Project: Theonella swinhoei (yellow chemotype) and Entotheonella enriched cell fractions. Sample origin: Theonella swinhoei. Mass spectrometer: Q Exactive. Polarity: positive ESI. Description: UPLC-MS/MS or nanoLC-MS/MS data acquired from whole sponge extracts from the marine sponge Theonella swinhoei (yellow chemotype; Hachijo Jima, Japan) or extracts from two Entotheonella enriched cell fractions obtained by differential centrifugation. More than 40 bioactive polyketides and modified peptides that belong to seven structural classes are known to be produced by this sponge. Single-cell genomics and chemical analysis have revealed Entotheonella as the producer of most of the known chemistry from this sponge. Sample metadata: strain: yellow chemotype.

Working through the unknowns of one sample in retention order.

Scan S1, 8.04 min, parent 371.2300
major: [89.0603 [C4H9O2+], 133.0861]
moderate: [177.1122 [C8H17O4+ (loss of C8H18O5)]]
minor: [90.0636, 134.0894, 327.2013]
Assignment: Likely Octaethylene glycol, OCCOCCOCCOCCOCCOCCOCCOCCO (C16H34O9, [M+H]+). Likely class: Organooxygen compounds.
Ranked candidates for C16H34O9 [M+H]+: Octaethylene glycol, OCCOCCOCCOCCOCCOCCOCCOCCO (0.74); not listed (0.26)

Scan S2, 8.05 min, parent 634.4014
major: [114.0918 [C6H12NO+]]
moderate: [70.0659 [C4H8N+], 89.0604 [C4H9O2+], 116.1071 [C6H14NO+], 158.1178 [C8H16NO2+], 246.1705 [C12H24NO4+], 264.1809 [C12H26NO5+], 290.1953, 308.2056, 334.2223 [C16H32NO6+], 352.2328 [C16H34NO7+], 378.2478, 396.2598 [C18H38NO8+], 397.2626, 440.2850 [C20H42NO9+ (loss of C8H18O5)], 484.3110 [C22H46NO10+ (loss of C6H14O4)], 616.3889, 634.4028 [precursor]]
minor: [72.0814 [C4H10N+], 112.0765, 202.1439, 204.1593, 220.1542 [C10H22NO4+], 309.2105, 353.2354, 422.2722, 441.2876, 617.3878]
Assignment: Best ion formula, uncertain: C28H60NO14+.
Ranked candidates for C28H59NO14 [M+H]+: NCCOCCOCCOCCOCCOCCOCCOCCOCCOCCOCCOCCOCCOCCO (0.06); OCCOCCOCCOCCOCCOCCOCCNCCOCCOCCOCCOCCOCCOCCO (0.06); OCCOCCOCCOCCOCCOCCNCCOCCOCCOCCOCCOCCOCCOCCO (0.05); not listed (0.83)

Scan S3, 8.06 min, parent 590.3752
major: [114.0917 [C6H12NO+]]
moderate: [70.0658 [C4H8N+], 89.0605 [C4H9O2+], 220.1539, 264.1807 [C12H26NO5+], 308.2063 [C14H30NO6+], 352.2325 [C16H34NO7+], 396.2601 [C18H38NO8+ (loss of C8H18O5)], 590.3740 [precursor]]
minor: [72.0814 [C4H10N+], 84.0811, 115.0952, 132.1020, 176.1284 [C8H18NO3+], 202.1425, 246.1698 [C12H24NO4+], 265.1832, 397.2612, 440.2858 [C20H42NO9+ (loss of C6H14O4)]]
Assignment: Best ion formula, uncertain: C26H56NO13+.
Ranked candidates for C26H55NO13 [M+H]+: OCCOCCOCCOCCOCCOCCNCCOCCOCCOCCOCCOCCOCCO (0.06); NCCOCCOCCOCCOCCOCCOCCOCCOCCOCCOCCOCCOCCO (0.05); not listed (0.89)

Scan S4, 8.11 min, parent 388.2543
major: [89.0603 [C4H9O2+]]
moderate: [133.0861, 149.0234 [C8H5O3+]]
minor: [87.0447, 90.0635, 134.0894, 177.1122 [C8H17O4+]]
Assignment: [M+NH4]+ of C16H34O9; best candidate, uncertain: Octaethylene glycol, OCCOCCOCCOCCOCCOCCOCCOCCO. Likely class: Organooxygen compounds.
Ranked candidates for C16H34O9 [M+NH4]+: Octaethylene glycol, OCCOCCOCCOCCOCCOCCOCCOCCO (0.54); not listed (0.46)

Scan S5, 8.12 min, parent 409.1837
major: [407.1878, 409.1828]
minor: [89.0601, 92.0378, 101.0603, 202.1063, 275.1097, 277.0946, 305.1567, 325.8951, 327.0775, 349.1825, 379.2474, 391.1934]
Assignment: Ion formula C16H34KO9+; adduct and structure open. Another ion of the same compound would help confirm this.

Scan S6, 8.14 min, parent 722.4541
major: [89.0603 [C4H9O2+], 114.0917 [C6H12NO+], 246.1699 [C12H24NO4+], 290.1959 [C14H28NO5+], 334.2221 [C16H32NO6+], 440.2845, 484.3113 [C22H46NO10+], 528.3375 [C24H50NO11+ (loss of C8H18O5)]]
moderate: [70.0658 [C4H8N+], 87.0445 [C4H7O2+], 96.0813 [C6H10N+], 98.0970 [C6H12N+], 158.1175 [C8H16NO2+], 202.1437 [C10H20NO3+], 291.1992, 352.2332 [C16H34NO7+], 378.2481 [C18H36NO7+], 396.2589 [C18H38NO8+], 441.2867, 485.3141, 529.3419, 572.3638 [C26H54NO12+ (loss of C6H14O4)], 616.3903 [C28H58NO13+ (loss of C4H10O3)], 722.4518 [precursor]]
minor: [112.0761 [C6H10NO+], 247.1731, 422.2730, 573.3657]
Assignment: Best ion formula, uncertain: C32H68NO16+.
Ranked candidates for C32H67NO16 [M+H]+: OCCOCCOCCOCCOCCOCCOCCOCCNCCOCCOCCOCCOCCOCCOCCOCCO (0.11); OCCOCCOCCOCCOCCOCCN(CCOCCOCCOCCOCCO)CCOCCOCCOCCOCCO (in silico) (0.03); not listed (0.86)

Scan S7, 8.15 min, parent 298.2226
major: [59.0500 [C3H7O+], 89.0603 [C4H9O2+], 102.0918, 103.0758 [C5H11O2+ (loss of C8H21NO4)]]
moderate: [74.0971, 81.0704 [C6H9+], 87.0446 [C4H7O2+], 123.1170 [C9H15+ (loss of C4H17NO6)], 133.0860, 147.1016 [C7H15O3+ (loss of C6H17NO3)], 193.1388, 202.1074, 216.1227]
minor: [57.0708 [C4H9+], 62.0609, 69.0709, 71.0863 [C5H11+], 84.0814, 95.0861, 104.0792, 115.0393 [C5H7O3+ (loss of C8H25NO3)], 145.0495 [C6H9O4+ (loss of C7H23NO2)], 159.0653 [C7H11O4+ (loss of C6H21NO2)], 177.1124, 253.1648 [C11H25O6+ (loss of C2H7N)]]
Assignment: Ion formula C13H32NO6+; adduct and structure open. Likely class: Organooxygen compounds. This scan alone may not settle the call.

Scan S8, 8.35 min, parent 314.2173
major: [59.0500 [C3H7O+], 89.0604 [C4H9O2+], 103.0759 [C5H11O2+]]
moderate: [133.0862, 147.1017 [C7H15O3+ (loss of C6H17NO4)]]
minor: [90.0637, 104.0791, 107.0707, 177.1124]
Assignment: Likely hexaethylene glycol monomethyl ether, COCCOCCOCCOCCOCCOCCO (C13H28O7, [M+NH4]+). Likely class: Organooxygen compounds.
Ranked candidates for C13H28O7 [M+NH4]+: hexaethylene glycol monomethyl ether, COCCOCCOCCOCCOCCOCCO (0.78); not listed (0.22)
